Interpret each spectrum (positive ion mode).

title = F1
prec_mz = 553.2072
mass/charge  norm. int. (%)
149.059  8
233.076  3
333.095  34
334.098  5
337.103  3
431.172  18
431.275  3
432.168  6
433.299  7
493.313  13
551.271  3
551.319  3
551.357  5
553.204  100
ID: Tentative composition C28H34NaO10+. This scan alone may not settle the call. Estimated probability 0.73. Retention 11.1 min.
Annotated peaks: 233.076 C11H14NaO4+; 337.103 C18H18NaO5+; 553.204 C28H34NaO10+ (precursor)

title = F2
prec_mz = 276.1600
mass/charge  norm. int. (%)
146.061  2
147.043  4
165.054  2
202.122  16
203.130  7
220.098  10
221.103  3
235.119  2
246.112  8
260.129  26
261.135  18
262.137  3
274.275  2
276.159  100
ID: Likely formula C16H21NO3 ([M+H]+, ion C16H22NO3+). Estimated probability 0.82. Retention 10.9 min.
Annotated peaks: 146.061 C9H8NO+ (loss of C7H14O2); 147.043 C9H7O2+ (loss of C7H15NO); 165.054 C9H9O3+ (loss of C7H13N); 202.122 C13H16NO+ (loss of C3H6O2); 220.098 C12H14NO3+ (loss of C4H8); 246.112 C14H16NO3+ (loss of C2H6); 260.129 C15H18NO3+ (loss of CH4); 276.159 C16H22NO3+ (precursor)

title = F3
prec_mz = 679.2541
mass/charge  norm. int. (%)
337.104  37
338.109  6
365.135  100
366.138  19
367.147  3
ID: Tentative formulas, best first: C40H39O10+, score 0.13. Retention 11.3 min.

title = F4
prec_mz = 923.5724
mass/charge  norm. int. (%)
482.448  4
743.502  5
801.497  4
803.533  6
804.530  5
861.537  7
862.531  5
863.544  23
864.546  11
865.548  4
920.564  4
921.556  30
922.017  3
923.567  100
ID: Mass differences fit C2H4O2 to 863.544, C6H12O6 to 743.502. Retention 12.1 min.

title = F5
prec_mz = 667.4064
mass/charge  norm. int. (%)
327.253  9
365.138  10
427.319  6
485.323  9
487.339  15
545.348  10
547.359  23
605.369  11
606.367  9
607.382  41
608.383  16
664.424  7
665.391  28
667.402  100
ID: Mass differences fit C2H4O2 to 607.382, C6H12O6 to 487.339. Retention 11.5 min.

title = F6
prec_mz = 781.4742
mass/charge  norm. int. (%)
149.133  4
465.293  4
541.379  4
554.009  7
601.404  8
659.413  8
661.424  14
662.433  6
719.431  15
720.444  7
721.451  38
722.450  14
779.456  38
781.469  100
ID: Mass differences fit C2H4O2 to 721.451. By mass alone: 149.133 C11H17+. Retention 11.7 min.

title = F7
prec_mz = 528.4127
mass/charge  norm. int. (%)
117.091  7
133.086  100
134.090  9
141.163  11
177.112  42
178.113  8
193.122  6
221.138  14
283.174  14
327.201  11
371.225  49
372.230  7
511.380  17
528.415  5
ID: Likely formula C26H54O9 ([M+NH4]+, ion C26H58NO9+). Estimated probability 0.73. Retention 11.2 min.
Possible structures for C26H54O9 [M+NH4]+ (probability): CCCCCCCCCCOCCOCCOCCOCCOCCOCCOCCOCCO 0.48; other 0.52
Annotated peaks: 117.091 C6H13O2+; 133.086 C6H13O3+; 141.163 C10H21+; 177.112 C8H17O4+; 193.122 C12H17O2+; 221.138 C10H21O5+; 283.174 C12H27O7+; 327.201 C14H31O8+; 371.225 C16H35O9+ (loss of C10H23N); 511.380 C26H55O9+ (loss of NH3); 528.415 C26H58NO9+ (precursor)

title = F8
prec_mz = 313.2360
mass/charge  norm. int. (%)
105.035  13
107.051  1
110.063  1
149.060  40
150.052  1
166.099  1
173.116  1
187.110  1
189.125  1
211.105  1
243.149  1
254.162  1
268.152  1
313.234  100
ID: Tentative formulas, best first: C18H33O4+, score 0.65. The first would be C18H32O4 as [M+H]+. If C18H33O4+: peaks explained: 149.060 C9H9O2+, 105.035 C7H5O+. Retention 11.1 min.

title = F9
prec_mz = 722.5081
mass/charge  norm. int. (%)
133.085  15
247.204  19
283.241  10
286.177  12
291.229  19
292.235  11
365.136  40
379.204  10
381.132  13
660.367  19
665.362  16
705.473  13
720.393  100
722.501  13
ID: Tentative composition C37H72NO12+. This scan alone may not settle the call. Retention 11.5 min.

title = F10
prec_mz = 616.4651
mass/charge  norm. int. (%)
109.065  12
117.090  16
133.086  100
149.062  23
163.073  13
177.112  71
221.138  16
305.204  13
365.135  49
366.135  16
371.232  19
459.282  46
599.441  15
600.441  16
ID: Tentative composition C30H66NO11+. Estimated probability 0.69. Retention 11.2 min.
Possible structures for C30H62O11 [M+NH4]+ (probability): CCCCCCCCCCOCCOCCOCCOCCOCCOCCOCCOCCOCCOCCO 0.28; CCCCCCC(CCC)OCCOCCOCCOCCOCCOCCOCCOCCOCCOCCO 0.07; CCCCCCCCCCC(O)COCCOCCOCCOCCOCCOCCOCCOCCOCCO 0.04; other 0.61
Annotated peaks: 109.065 C7H9O+; 117.090 C6H13O2+; 133.086 C6H13O3+; 177.112 C8H17O4+; 221.138 C10H21O5+; 371.232 C16H35O9+; 459.282 C20H43O11+ (loss of C10H23N); 599.441 C30H63O11+ (loss of NH3)

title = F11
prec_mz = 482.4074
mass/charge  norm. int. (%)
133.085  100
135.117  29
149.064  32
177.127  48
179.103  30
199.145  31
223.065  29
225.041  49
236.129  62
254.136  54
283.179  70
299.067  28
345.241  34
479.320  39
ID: By mass alone: 135.117 C10H15+. Retention 12.0 min.

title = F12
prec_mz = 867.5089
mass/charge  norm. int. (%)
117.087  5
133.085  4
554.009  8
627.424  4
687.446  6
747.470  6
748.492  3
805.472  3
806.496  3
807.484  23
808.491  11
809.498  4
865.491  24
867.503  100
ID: Mass differences fit C2H4O2 to 807.484, C6H12O6 to 687.446. Retention 11.8 min.

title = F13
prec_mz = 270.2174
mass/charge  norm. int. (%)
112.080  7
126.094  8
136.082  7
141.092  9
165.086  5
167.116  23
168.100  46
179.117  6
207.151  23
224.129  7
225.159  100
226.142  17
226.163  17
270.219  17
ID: Tentative composition C14H28N3O2+. Estimated probability 0.86. Retention 12.4 min.
Annotated peaks: 141.092 C8H13O2+ (loss of C6H15N3); 167.116 C9H15N2O+ (loss of C5H13NO); 168.100 C9H14NO2+ (loss of C5H14N2); 207.151 C12H19N2O+ (loss of C2H9NO); 225.159 C12H21N2O2+ (loss of C2H7N); 270.219 C14H28N3O2+ (precursor)

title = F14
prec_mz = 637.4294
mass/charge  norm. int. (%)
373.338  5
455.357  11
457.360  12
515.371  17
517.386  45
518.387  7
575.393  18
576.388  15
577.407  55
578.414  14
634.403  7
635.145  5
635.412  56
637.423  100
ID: Tentative composition C34H62NaO9+. Estimated probability 0.69. Retention 12.2 min.
Annotated peaks: 457.360 C28H50NaO3+ (loss of C6H12O6); 577.407 C32H58NaO7+ (loss of C2H4O2); 637.423 C34H62NaO9+ (precursor)

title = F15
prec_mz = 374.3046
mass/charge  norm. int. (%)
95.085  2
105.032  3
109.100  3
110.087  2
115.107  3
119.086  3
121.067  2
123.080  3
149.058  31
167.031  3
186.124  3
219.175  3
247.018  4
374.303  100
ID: Tentative composition C24H40NO2+. Estimated probability 0.59. Retention 12.2 min.
Annotated peaks: 95.085 C7H11+; 105.032 C7H5O+; 109.100 C8H13+; 119.086 C9H11+; 123.080 C8H11O+; 149.058 C9H9O2+; 219.175 C15H23O+ (loss of C9H17NO); 374.303 C24H40NO2+ (precursor)

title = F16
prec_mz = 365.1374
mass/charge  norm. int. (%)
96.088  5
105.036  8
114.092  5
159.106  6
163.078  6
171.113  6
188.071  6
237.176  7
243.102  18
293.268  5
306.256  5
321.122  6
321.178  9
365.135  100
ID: The ion is C20H22NaO5+. This ion alone may not settle the call. Retention 11.8 min.

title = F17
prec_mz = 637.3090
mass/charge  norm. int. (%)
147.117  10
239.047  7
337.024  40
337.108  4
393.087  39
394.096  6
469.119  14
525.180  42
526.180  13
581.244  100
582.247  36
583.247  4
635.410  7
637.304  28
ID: Tentative composition C33H51O8P2+. Estimated probability 0.58. Retention 11.8 min.
Possible structures for C33H50O8P2 [M+H]+ (probability): CC(C)(C)c1ccc(OP2(=O)OCC3(CO2)COP(=O)(Oc2ccc(C(C)(C)C)cc2C(C)(C)C)OC3)c(C(C)(C)C)c1 0.47; other 0.53
Annotated peaks: 147.117 C11H15+; 393.087 C15H23O8P2+; 469.119 C21H27O8P2+ (loss of C12H24); 525.180 C25H35O8P2+ (loss of C8H16); 581.244 C29H43O8P2+ (loss of C4H8); 637.304 C33H51O8P2+ (precursor)

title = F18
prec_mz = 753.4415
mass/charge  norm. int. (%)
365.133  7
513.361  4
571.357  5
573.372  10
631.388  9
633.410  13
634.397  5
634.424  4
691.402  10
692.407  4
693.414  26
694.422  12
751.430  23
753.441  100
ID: Mass differences fit C2H4O2 to 693.414, C6H12O6 to 573.372. Retention 11.5 min.

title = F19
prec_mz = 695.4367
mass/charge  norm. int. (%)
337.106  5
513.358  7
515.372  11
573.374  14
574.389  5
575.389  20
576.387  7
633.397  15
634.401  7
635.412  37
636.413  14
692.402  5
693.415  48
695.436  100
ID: Mass differences fit C2H4O2 to 635.412, C6H12O6 to 515.372. Retention 11.7 min.

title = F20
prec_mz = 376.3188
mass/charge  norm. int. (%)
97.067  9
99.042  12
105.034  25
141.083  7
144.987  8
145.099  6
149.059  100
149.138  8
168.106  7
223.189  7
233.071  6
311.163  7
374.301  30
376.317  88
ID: Tentative composition C24H42NO2+. Estimated probability 0.58. Retention 12.2 min.
Annotated peaks: 99.042 C5H7O2+; 105.034 C7H5O+; 149.059 C9H9O2+; 376.317 C24H42NO2+ (precursor)

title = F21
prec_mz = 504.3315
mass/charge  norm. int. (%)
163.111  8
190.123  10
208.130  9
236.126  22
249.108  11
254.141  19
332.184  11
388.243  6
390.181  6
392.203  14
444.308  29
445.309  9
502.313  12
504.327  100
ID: Tentative composition C27H47NNaO6+. This scan alone may not settle the call. Estimated probability 0.72. Retention 11.9 min.
Annotated peaks: 190.123 C12H16NO+; 208.130 C10H19NNaO2+; 249.108 C12H18NaO4+; 254.141 C13H20NO4+; 332.184 C17H27NNaO4+ (loss of C10H20O2); 388.243 C21H35NNaO4+ (loss of C6H12O2); 392.203 C19H31NNaO6+ (loss of C8H16); 444.308 C25H43NNaO4+ (loss of C2H4O2); 504.327 C27H47NNaO6+ (precursor)

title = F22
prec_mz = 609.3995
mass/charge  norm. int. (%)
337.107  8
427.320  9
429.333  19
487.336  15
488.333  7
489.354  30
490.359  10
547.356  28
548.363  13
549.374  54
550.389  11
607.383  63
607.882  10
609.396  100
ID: Tentative composition C32H58NaO9+. Estimated probability 0.53. Retention 11.7 min.
Annotated peaks: 427.320 C26H44NaO3+ (loss of C6H14O6); 429.333 C26H46NaO3+ (loss of C6H12O6); 487.336 C28H48NaO5+ (loss of C4H10O4); 547.356 C30H52NaO7+ (loss of C2H6O2); 549.374 C30H54NaO7+ (loss of C2H4O2); 609.396 C32H58NaO9+ (precursor)

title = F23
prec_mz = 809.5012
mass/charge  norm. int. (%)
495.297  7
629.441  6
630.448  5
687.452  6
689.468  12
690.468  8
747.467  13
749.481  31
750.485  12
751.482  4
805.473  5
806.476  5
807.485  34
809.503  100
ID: Mass differences fit C2H4O2 to 749.481, C6H12O6 to 629.441. Retention 11.8 min.

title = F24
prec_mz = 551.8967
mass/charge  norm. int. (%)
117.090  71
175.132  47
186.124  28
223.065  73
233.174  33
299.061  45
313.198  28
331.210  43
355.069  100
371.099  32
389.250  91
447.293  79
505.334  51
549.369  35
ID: Reads as siloxane background ion. Estimated probability 0.95. Retention 12.0 min.

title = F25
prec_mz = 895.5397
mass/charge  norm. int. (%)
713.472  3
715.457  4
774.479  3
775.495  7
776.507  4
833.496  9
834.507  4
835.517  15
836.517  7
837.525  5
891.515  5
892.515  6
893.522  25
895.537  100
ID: Mass differences fit C2H4O2 to 835.517. Retention 11.8 min.

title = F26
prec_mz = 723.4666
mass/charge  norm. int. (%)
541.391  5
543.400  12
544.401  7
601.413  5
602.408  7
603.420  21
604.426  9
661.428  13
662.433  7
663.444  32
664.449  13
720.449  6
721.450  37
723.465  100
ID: Mass differences fit C2H4O2 to 663.444, C6H12O6 to 543.400. Tentative formulas, best first: C40H67O11+, score 0.30. Retention 12.1 min.

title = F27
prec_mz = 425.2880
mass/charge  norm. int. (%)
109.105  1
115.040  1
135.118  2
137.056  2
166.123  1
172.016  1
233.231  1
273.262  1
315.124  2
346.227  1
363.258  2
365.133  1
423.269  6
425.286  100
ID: By mass alone: 135.118 C10H15+. Retention 12.0 min.

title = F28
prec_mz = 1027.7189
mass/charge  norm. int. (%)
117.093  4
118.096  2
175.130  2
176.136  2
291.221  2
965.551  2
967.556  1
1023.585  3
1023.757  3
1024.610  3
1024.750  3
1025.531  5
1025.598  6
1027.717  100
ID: Tentative composition C51H104NaO18+. This ion alone may not settle the call. Retention 11.8 min.

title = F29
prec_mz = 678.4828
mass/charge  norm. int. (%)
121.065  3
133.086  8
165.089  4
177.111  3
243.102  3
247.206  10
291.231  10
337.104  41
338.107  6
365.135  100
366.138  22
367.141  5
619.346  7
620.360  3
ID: Tentative composition C35H68NO11+. This scan alone may not settle the call. Retention 11.5 min.

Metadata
Species named by the depositors: Colostethus panamansis
MS platform: maXis
Setting: dorsal skin
Extract: ethyl acetate
Medium: R2A broth
Data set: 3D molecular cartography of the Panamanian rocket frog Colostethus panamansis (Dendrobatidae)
